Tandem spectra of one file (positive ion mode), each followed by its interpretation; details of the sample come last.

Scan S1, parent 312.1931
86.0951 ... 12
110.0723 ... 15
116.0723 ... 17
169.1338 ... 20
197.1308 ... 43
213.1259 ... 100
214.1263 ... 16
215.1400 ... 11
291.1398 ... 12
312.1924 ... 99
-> [M+H]+ of C15H25N3O4; a weak lead is Val-pro-pro, CC(C)C(N)C(=O)N1CCCC1C(=O)N1CCCC1C(=O)O or something close to it. Class: Polypeptides. tR 1.9 min.
Chance of each structure for C15H25N3O4 [M+H]+: Val-pro-pro, CC(C)C(N)C(=O)N1CCCC1C(=O)N1CCCC1C(=O)O: 0.61 | something else: 0.39

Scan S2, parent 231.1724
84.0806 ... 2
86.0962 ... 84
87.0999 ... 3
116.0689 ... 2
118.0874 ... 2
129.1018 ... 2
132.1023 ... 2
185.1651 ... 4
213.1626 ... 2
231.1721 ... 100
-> [M+H]+ of C11H22N2O3; a weak lead is H-Ile-Val-OH, CCC(C)C(N)C(=O)NC(C(=O)O)C(C)C or something close to it. tR 1.9 min.
Chance of each structure for C11H22N2O3 [M+H]+: H-Ile-Val-OH, CCC(C)C(N)C(=O)NC(C(=O)O)C(C)C: 0.51 | Leucylvaline, CC(C)CC(N)C(=O)NC(C(=O)O)C(C)C: 0.06 | something else: 0.43

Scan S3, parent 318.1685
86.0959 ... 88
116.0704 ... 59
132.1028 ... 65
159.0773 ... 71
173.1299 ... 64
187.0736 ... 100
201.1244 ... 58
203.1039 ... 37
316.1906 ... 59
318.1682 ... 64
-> C13H24N3O6+; most likely C13H23N3O6 as [M+H]+. No structure assigned. A better scan would help confirm this. tR 1.9 min.

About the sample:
Organism or sample type: Mus musculus
MS platform: maXis
Treatment: high-fat diet
Antibiotics: none
Time: 11 months
Strain: C57Bl/6
Material: feces
Method: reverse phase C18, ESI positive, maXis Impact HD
Extract: ethanol-water (9:1)
Health: SI, NASH, obese
Dataset: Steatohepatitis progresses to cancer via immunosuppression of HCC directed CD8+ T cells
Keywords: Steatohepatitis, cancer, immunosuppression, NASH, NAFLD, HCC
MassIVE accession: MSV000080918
